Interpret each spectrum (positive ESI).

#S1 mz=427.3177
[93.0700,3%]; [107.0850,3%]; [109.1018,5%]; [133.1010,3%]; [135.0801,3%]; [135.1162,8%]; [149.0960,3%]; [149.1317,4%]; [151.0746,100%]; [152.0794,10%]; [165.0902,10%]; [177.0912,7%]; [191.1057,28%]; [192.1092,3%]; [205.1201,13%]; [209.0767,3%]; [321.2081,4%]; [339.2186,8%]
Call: Best ion formula, uncertain: C28H43O3+. Class: Prenol lipids. Confidence 0.82. Elutes at 7.2 min.
Peak formulas, by exact mass: 109.1018: C8H13+; 135.1162: C10H15+; 151.0746: C9H11O2+; 165.0902: C10H13O2+; 177.0912: C11H13O2+; 191.1057: C12H15O2+; 205.1201: C13H17O2+
Ranked candidates for C28H42O3 [M+H]+: 13'-Hydroxy-gamma-tocotrienol, CC(=CCCC(C)=CCCC(C)=CCCC1(C)CCc2cc(O)c(C)c(C)c2O1)CO: 0.30; something else: 0.70

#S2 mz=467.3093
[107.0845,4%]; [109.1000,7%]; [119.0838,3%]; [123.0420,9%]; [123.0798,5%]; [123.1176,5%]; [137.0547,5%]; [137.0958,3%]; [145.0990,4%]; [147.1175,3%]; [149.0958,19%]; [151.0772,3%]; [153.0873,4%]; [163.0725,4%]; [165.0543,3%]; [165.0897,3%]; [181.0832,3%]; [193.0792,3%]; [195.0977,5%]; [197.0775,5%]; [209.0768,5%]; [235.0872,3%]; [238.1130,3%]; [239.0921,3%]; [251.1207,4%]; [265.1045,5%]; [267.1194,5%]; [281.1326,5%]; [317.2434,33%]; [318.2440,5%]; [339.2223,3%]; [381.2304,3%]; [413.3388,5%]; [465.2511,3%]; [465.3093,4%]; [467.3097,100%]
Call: Likely formula C28H44O4 ([M+Na]+, ion C28H44NaO4+). Class: Prenol lipids. This ion alone may not settle the call. Confidence 0.77. Elutes at 7.2 min.
Peak formulas, by exact mass: 123.0420: C5H8NaO2+; 123.1176: C9H15+; 137.0958: C9H13O+; 147.1175: C11H15+; 149.0958: C10H13O+; 151.0772: C9H11O2+; 153.0873: C7H14NaO2+; 163.0725: C8H12NaO2+; 165.0543: C9H9O3+; 181.0832: C8H14NaO3+; 195.0977: C9H16NaO3+; 197.0775: C8H14NaO4+; 209.0768: C9H14NaO4+; 317.2434: C19H34NaO2+; 467.3097: C28H44NaO4+ (precursor)

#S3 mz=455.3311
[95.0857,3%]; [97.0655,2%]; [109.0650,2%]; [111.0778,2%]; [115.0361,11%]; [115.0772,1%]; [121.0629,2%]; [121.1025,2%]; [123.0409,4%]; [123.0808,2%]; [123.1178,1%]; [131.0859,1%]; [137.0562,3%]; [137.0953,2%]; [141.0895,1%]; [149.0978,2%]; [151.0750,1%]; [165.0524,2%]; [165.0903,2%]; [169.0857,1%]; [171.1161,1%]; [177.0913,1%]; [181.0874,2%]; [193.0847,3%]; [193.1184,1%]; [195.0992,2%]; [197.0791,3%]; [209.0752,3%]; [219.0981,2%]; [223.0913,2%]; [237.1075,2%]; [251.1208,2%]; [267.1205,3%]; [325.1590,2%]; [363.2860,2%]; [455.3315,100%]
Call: Best ion formula, uncertain: C24H48NaO6+. This scan alone may not settle the call. Confidence 0.75. Elutes at 7.2 min.
Peak formulas, by exact mass: 95.0857: C7H11+; 97.0655: C6H9O+; 109.0650: C7H9O+; 111.0778: C5H12NaO+; 115.0361: C3H8NaO3+; 115.0772: C6H11O2+; 121.0629: C6H10NaO+; 121.1025: C9H13+; 123.0409: C5H8NaO2+; 123.1178: C9H15+; 131.0859: C10H11+; 137.0562: C6H10NaO2+; 149.0978: C10H13O+; 151.0750: C9H11O2+; 169.0857: C9H13O3+; 177.0913: C11H13O2+; 181.0874: C10H13O3+; 193.1184: C10H18NaO2+; 195.0992: C9H16NaO3+; 455.3315: C24H48NaO6+ (precursor)

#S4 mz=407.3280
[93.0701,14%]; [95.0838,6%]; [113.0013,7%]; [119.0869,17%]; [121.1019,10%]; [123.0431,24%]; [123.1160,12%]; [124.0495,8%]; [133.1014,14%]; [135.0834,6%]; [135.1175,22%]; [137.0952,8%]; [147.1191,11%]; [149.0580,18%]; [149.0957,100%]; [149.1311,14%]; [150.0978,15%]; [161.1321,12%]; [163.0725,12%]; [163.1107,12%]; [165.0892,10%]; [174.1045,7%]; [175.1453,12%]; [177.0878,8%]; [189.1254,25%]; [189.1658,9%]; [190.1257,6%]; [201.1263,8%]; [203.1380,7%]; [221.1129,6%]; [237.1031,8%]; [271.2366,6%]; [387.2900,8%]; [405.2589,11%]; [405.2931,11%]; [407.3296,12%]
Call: Small ions: 135.1175 C10H15+, 121.1019 C9H13+. Formula candidates: C24H43N2O3+ (score 0.17, explains 79%). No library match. Elutes at 7.3 min.

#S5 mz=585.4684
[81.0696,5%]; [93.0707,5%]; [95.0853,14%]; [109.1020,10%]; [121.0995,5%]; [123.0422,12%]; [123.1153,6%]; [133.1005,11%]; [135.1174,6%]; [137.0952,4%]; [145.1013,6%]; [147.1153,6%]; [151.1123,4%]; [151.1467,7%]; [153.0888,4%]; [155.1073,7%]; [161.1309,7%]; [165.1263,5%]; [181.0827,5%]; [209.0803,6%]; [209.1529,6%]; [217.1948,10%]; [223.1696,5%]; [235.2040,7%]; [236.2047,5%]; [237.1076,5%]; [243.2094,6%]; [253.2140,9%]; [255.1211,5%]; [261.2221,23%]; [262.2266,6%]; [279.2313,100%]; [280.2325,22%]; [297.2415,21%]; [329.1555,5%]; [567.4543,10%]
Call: Best ion formula, uncertain: C34H65O7+. Elutes at 7.4 min.
Peak formulas, by exact mass: 81.0696: C6H9+; 93.0707: C7H9+; 95.0853: C7H11+; 109.1020: C8H13+; 121.0995: C9H13+; 123.0422: C7H7O2+; 123.1153: C9H15+; 133.1005: C10H13+; 135.1174: C10H15+; 137.0952: C9H13O+; 145.1013: C11H13+; 147.1153: C11H15+; 151.1123: C10H15O+; 151.1467: C11H19+; 155.1073: C9H15O2+; 161.1309: C12H17+; 165.1263: C11H17O+; 209.0803: C11H13O4+; 209.1529: C13H21O2+; 217.1948: C16H25+; 223.1696: C14H23O2+; 235.2040: C16H27O+; 243.2094: C18H27+; 253.2140: C16H29O2+; 255.1211: C13H19O5+; 261.2221: C18H29O+; 279.2313: C18H31O2+; 297.2415: C18H33O3+

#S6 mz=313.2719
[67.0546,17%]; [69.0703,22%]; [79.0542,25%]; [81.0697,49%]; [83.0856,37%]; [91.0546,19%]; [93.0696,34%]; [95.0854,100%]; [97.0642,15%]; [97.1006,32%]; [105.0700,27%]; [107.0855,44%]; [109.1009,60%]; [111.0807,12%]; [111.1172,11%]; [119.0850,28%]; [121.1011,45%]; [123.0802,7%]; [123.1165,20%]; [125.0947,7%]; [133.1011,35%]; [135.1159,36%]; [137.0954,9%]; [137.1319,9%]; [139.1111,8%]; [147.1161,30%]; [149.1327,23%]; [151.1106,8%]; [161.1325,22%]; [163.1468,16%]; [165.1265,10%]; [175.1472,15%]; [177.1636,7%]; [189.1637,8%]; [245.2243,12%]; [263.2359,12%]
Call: Likely formula C19H36O3 ([M+H]+, ion C19H37O3+). Confidence 0.79. Elutes at 7.6 min.
Peak formulas, by exact mass: 67.0546: C5H7+; 69.0703: C5H9+; 79.0542: C6H7+; 81.0697: C6H9+; 83.0856: C6H11+; 91.0546: C7H7+; 93.0696: C7H9+; 95.0854: C7H11+; 97.0642: C6H9O+; 97.1006: C7H13+; 105.0700: C8H9+; 107.0855: C8H11+; 109.1009: C8H13+; 111.0807: C7H11O+; 111.1172: C8H15+; 119.0850: C9H11+; 121.1011: C9H13+; 123.1165: C9H15+; 125.0947: C8H13O+; 133.1011: C10H13+; 135.1159: C10H15+; 137.0954: C9H13O+; 137.1319: C10H17+; 139.1111: C9H15O+; 147.1161: C11H15+; 149.1327: C11H17+; 151.1106: C10H15O+; 161.1325: C12H17+; 163.1468: C12H19+; 165.1265: C11H17O+; 245.2243: C18H29+ loss of CH8O3; 263.2359: C18H31O+ loss of CH6O2

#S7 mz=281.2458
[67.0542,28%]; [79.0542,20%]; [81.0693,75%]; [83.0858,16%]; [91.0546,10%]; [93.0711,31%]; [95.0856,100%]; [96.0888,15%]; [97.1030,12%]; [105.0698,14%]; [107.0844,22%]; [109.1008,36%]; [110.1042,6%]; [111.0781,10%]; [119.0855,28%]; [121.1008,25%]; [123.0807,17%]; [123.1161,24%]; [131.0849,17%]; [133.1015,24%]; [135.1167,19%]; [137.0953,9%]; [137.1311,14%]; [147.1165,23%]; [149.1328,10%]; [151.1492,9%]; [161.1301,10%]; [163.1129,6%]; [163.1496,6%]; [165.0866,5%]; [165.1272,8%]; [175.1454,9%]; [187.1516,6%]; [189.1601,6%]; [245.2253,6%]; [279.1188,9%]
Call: Best ion formula, uncertain: C18H33O2+. This scan alone may not settle the call. Confidence 0.89. Elutes at 7.6 min.
Peak formulas, by exact mass: 67.0542: C5H7+; 79.0542: C6H7+; 81.0693: C6H9+; 83.0858: C6H11+; 91.0546: C7H7+; 93.0711: C7H9+; 95.0856: C7H11+; 97.1030: C7H13+; 105.0698: C8H9+; 107.0844: C8H11+; 109.1008: C8H13+; 119.0855: C9H11+; 121.1008: C9H13+; 123.1161: C9H15+; 131.0849: C10H11+; 133.1015: C10H13+; 135.1167: C10H15+; 137.0953: C9H13O+; 137.1311: C10H17+; 147.1165: C11H15+; 149.1328: C11H17+; 151.1492: C11H19+; 163.1496: C12H19+; 165.1272: C11H17O+; 245.2253: C18H29+ loss of 2 H2O

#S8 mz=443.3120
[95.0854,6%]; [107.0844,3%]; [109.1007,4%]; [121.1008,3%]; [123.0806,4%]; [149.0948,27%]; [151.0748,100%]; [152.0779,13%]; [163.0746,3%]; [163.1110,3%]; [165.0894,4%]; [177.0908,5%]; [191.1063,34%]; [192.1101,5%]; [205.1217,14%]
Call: Tentatively CC(=CCCC1(C)CCc2c(C)c(O)cc(C)c2O1)CCC=C(C)CCCC(C)C(=O)O or a related isomer (C28H42O4, [M+H]+). Confidence 0.52. Elutes at 7.8 min.
Peak formulas, by exact mass: 95.0854: C7H11+; 149.0948: C10H13O+; 151.0748: C9H11O2+; 165.0894: C10H13O2+; 177.0908: C11H13O2+; 191.1063: C12H15O2+; 205.1217: C13H17O2+
Ranked candidates for C28H42O4 [M+H]+: CC(=CCCC1(C)CCc2c(C)c(O)cc(C)c2O1)CCC=C(C)CCCC(C)C(=O)O: 0.08; COc1cc(C)c2c(c1)CCC(C)(CCC=C(C)CCC=C(C)CCCC(C)C(=O)O)O2: 0.08; CC(=CCCC1(C)CCc2cc(O)c(C)c(C)c2O1)CCC=C(C)CCCC(C)C(=O)O (in silico): 0.07; COC(=O)C(C)CCCC(C)=CCCC(C)=CCCC1(C)CCc2cc(O)cc(C)c2O1: 0.04; something else: 0.73

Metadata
Organism: Mus musculus
MS platform: maXis
Preparation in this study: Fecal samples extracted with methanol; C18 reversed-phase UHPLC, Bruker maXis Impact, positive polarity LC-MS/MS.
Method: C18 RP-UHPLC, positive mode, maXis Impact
Material: feces
Extract: methanol
Data set: SEED Mouse Fecal
Keywords: mouse, fecal, SEED
MassIVE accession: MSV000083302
